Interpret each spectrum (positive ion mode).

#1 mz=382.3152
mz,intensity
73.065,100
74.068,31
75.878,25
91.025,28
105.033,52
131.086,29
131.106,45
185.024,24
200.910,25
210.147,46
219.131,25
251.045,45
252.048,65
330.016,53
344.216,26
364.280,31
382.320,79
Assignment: Best ion formula, uncertain: C19H44NO6+. Another ion of the same compound would help confirm this. Retention time: 8.8 min.

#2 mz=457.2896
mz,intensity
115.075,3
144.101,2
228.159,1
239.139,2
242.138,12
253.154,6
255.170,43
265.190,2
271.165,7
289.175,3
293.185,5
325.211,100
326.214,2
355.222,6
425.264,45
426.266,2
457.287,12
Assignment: C23H41N2O7+; most likely C23H40N2O7 as [M+H]+. No structure assigned. Estimated probability 0.85. Retention time: 9.3 min.
Assigned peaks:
- 457.287: precursor
- 425.264: C22H37N2O6+ (loss of CH4O)
- 355.222: C18H31N2O5+
- 325.211: C17H29N2O4+
- 293.185: C16H25N2O3+
- 271.165: C13H23N2O4+
- 255.170: C13H23N2O3+
- 253.154: C13H21N2O3+
- 242.138: C12H20NO4+

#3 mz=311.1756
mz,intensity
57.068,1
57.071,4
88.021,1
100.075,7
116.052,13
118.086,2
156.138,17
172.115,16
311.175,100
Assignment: By mass alone: 156.138 C9H18NO+, 118.086 C5H12NO2+, 100.075 C5H10NO+. Retention time: 9.3 min.

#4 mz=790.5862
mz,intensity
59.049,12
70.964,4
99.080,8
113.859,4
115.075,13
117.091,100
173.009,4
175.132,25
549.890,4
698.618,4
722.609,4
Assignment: Likely CC(O)COC(C)COC(C)COC(C)COC(C)COC(C)COC(C)COC(C)COC(C)COC(C)COC(C)COC(C)COC(C)CO (C39H80O14, [M+NH4]+). Class: Organooxygen compounds. Estimated probability 0.76. Retention time: 9.4 min.
Assigned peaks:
- 175.132: C9H19O3+
- 117.091: C6H13O2+
- 115.075: C6H11O2+
- 99.080: C6H11O+
- 59.049: C3H7O+
Chance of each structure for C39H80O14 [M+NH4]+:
- 0.76 CC(O)COC(C)COC(C)COC(C)COC(C)COC(C)COC(C)COC(C)COC(C)COC(C)COC(C)COC(C)COC(C)CO
- 0.24 none of these

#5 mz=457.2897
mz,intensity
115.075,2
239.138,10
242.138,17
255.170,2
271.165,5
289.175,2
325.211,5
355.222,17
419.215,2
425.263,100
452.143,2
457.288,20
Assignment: Best ion formula, uncertain: C23H41N2O7+. Estimated probability 0.64. Retention time: 9.5 min.
Assigned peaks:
- 457.288: precursor
- 425.263: C22H37N2O6+ (loss of CH4O)
- 355.222: C18H31N2O5+
- 325.211: C17H29N2O4+
- 271.165: C13H23N2O4+
- 242.138: C12H20NO4+
- 239.138: C12H19N2O3+

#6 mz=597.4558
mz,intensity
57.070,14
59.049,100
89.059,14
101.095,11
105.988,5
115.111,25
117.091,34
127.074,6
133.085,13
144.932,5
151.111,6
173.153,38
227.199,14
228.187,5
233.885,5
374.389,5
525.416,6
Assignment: C31H65O10+; most likely C31H64O10 as [M+H]+. No structure assigned. Class: Organooxygen compounds. Estimated probability 0.81. Retention time: 10.1 min.
Assigned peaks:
- 227.199: C14H27O2+
- 173.153: C10H21O2+
- 151.111: C10H15O+
- 133.085: C6H13O3+
- 127.074: C7H11O2+
- 117.091: C6H13O2+
- 115.111: C7H15O+
- 101.095: C6H13O+
- 89.059: C4H9O2+
- 59.049: C3H7O+
- 57.070: C4H9+
Chance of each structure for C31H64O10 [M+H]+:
- 0.19 CCCCOC(C)COC(C)COC(C)COC(C)COC(C)COC(C)COC(C)COC(C)COC(C)CO
- 0.13 CCCCOCC(C)OCC(C)OCC(C)OCC(C)OCC(C)OCC(C)OCC(C)OCC(C)OCC(C)O
- 0.68 none of these

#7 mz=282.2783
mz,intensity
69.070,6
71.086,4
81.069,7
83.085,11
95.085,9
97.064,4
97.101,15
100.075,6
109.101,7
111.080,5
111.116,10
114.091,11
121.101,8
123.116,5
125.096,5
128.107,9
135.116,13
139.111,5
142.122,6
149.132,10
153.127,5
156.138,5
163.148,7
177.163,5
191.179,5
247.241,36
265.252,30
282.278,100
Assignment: Tentatively the lipid FA 18:1 amide (C18H35NO, [M+H]+). Estimated probability 0.53. Retention time: 10.6 min.
Assigned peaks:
- 282.278: precursor
- 265.252: C18H33O+ (loss of NH3)
- 247.241: C18H31+ (loss of H2O + NH3)
- 156.138: C9H18NO+
- 153.127: C10H17O+
- 149.132: C11H17+
- 142.122: C8H16NO+
- 139.111: C9H15O+
- 135.116: C10H15+
- 128.107: C7H14NO+
- 125.096: C8H13O+
- 123.116: C9H15+
- 121.101: C9H13+
- 114.091: C6H12NO+
- 111.116: C8H15+
- 111.080: C7H11O+
- 109.101: C8H13+
- 100.075: C5H10NO+
- 97.101: C7H13+
- 97.064: C6H9O+
- 95.085: C7H11+
- 83.085: C6H11+
- 81.069: C6H9+
- 71.086: C5H11+
- 69.070: C5H9+

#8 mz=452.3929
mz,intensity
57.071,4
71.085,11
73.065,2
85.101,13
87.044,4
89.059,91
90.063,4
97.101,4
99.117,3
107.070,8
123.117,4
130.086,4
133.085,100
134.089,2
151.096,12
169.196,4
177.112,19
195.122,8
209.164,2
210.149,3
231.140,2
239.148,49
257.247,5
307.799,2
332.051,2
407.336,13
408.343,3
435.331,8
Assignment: Likely CCCCCCCCCCCCCCOCCOCCOCCOCCOCCO or a close isomer (C24H50O6, [M+NH4]+). Class: Organooxygen compounds. Estimated probability 0.72. Retention time: 10.6 min.
Assigned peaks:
- 407.336: C22H47O6+ (loss of C2H7N)
- 239.148: C10H23O6+
- 195.122: C8H19O5+
- 151.096: C6H15O4+
- 107.070: C4H11O3+
- 97.101: C7H13+
- 87.044: C4H7O2+
- 85.101: C6H13+
- 71.085: C5H11+
Chance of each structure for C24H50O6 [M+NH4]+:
- 0.72 CCCCCCCCCCCCCCOCCOCCOCCOCCOCCO
- 0.28 none of these

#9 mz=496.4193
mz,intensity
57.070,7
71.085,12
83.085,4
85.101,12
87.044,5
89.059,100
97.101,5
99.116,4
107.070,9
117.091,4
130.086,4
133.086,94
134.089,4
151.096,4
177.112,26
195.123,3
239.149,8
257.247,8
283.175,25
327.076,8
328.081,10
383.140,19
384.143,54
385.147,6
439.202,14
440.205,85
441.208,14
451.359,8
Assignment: Tentatively 3,6,9,12,15,18-Hexaoxadotriacontan-1-ol, CCCCCCCCCCCCCCOCCOCCOCCOCCOCCOCCO or a related isomer (C26H54O7, [M+NH4]+). Class: Organooxygen compounds. Estimated probability 0.51. Retention time: 10.8 min.
Assigned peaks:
- 283.175: C12H27O7+
- 257.247: C16H33O2+
- 239.149: C10H23O6+
- 117.091: C6H13O2+
- 107.070: C4H11O3+
- 97.101: C7H13+
- 87.044: C4H7O2+
- 85.101: C6H13+
- 71.085: C5H11+
- 57.070: C4H9+
Chance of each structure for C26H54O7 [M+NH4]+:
- 0.51 3,6,9,12,15,18-Hexaoxadotriacontan-1-ol, CCCCCCCCCCCCCCOCCOCCOCCOCCOCCOCCO
- 0.49 none of these

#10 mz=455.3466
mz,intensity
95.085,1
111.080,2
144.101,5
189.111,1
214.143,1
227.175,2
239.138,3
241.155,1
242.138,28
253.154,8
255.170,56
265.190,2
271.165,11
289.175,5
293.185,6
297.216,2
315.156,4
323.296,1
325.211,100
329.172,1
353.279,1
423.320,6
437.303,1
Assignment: Best ion formula, uncertain: C25H47N2O5+. Estimated probability 0.61. Retention time: 10.8 min.
Assigned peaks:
- 423.320: C24H43N2O4+ (loss of CH4O)
- 325.211: C17H29N2O4+
- 289.175: C13H25N2O5+
- 271.165: C13H23N2O4+
- 255.170: C13H23N2O3+
- 253.154: C13H21N2O3+
- 242.138: C12H20NO4+
- 144.101: C7H14NO2+

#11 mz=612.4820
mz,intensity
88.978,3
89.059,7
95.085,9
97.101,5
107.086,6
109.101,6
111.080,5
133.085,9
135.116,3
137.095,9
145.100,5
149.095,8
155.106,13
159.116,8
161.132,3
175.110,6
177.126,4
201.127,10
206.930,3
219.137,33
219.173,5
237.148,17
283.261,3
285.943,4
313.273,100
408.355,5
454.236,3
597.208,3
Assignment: Best ion formula, uncertain: C35H66NO7+. Estimated probability 0.58. Retention time: 11.4 min.
Assigned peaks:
- 313.273: C19H37O3+
- 237.148: C14H21O3+
- 219.173: C15H23O+
- 219.137: C14H19O2+
- 201.127: C14H17O+
- 159.116: C12H15+
- 155.106: C9H15O2+
- 149.095: C10H13O+
- 145.100: C11H13+
- 137.095: C9H13O+
- 111.080: C7H11O+
- 109.101: C8H13+
- 107.086: C8H11+
- 97.101: C7H13+
- 95.085: C7H11+

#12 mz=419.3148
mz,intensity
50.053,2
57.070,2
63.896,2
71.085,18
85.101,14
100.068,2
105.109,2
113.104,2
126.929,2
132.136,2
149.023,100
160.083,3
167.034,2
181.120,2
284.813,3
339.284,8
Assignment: Tentative formulas, best first: C26H43O4+ (score 0.87, explains 54%). If right, neutral C26H42O4, [M+H]+. Under C26H43O4+: fragment formulas: 149.023 C8H5O3+, 85.101 C6H13+, 71.085 C5H11+. Retention time: 11.6 min.

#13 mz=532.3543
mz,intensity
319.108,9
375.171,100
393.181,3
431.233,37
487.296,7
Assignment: Tentative formulas, best first: C31H51NO4P+ (score 0.15, explains 93%). Retention time: 11.8 min.

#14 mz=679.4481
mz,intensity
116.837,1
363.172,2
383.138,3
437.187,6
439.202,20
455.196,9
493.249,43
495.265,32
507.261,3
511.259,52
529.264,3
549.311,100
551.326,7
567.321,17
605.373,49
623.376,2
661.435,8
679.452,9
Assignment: Tentative formulas, best first: C42H64O5P+ (score 0.28, explains 88%). Retention time: 12.0 min.

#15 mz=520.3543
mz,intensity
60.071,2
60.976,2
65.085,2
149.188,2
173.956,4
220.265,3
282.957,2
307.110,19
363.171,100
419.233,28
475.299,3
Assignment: [M+NH4]+ of C30H47O4P; best candidate, uncertain: bis(2,4-ditert-butylphenyl) ethyl phosphate, CCOP(=O)(Oc1ccc(C(C)(C)C)cc1C(C)(C)C)Oc1ccc(C(C)(C)C)cc1C(C)(C)C. Estimated probability 0.62. Retention time: 12.1 min.
Assigned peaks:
- 419.233: C24H36O4P+
- 363.171: C20H28O4P+
Chance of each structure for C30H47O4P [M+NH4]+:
- 0.62 bis(2,4-ditert-butylphenyl) ethyl phosphate, CCOP(=O)(Oc1ccc(C(C)(C)C)cc1C(C)(C)C)Oc1ccc(C(C)(C)C)cc1C(C)(C)C
- 0.38 none of these

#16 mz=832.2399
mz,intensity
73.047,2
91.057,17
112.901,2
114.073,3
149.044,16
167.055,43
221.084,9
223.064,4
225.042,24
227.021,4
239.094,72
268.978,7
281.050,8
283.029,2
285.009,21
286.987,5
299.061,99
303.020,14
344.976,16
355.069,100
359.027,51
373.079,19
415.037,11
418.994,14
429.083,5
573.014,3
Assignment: Likely siloxane background ion. Estimated probability 0.95. Retention time: 12.4 min.

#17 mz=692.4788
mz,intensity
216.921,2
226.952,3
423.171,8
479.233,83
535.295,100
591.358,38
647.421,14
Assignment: Neutral losses: C2H7N to 647.421. Tentative formulas, best first: C43H67NO4P+ (score 0.20, explains 91%). Retention time: 13.4 min.

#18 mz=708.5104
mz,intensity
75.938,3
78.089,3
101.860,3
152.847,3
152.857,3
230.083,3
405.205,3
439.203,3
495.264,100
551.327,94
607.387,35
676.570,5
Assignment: Tentative formulas, best first: C44H71NO4P+ (score 0.20, explains 70%). Retention time: 13.4 min.

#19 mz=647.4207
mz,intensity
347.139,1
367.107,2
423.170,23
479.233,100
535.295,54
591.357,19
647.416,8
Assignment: Neutral losses: C4H8 to 591.357. Tentative formulas, best first: C30H63O14+ (score 0.63, explains 96%). If right, neutral C30H62O14, [M+H]+. Under C30H63O14+: fragments: 591.357 C26H55O14+, 535.295 C22H47O14+, 479.233 C18H39O14+, 423.170 C14H31O14+. Retention time: 13.4 min.

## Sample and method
Source given for the study: environmental samples
Acquired on: LTQ Orbitrap Elite
Study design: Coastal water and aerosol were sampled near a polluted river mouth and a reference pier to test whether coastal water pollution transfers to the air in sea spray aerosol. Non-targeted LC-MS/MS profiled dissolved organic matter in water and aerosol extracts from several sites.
Sample: material: aerosol; setting: coastal air; latitude and longitude as deposited: 32.87 N, 117.25 W; method: LC-MS/MS positive mode, LTQ Orbitrap Elite
Project: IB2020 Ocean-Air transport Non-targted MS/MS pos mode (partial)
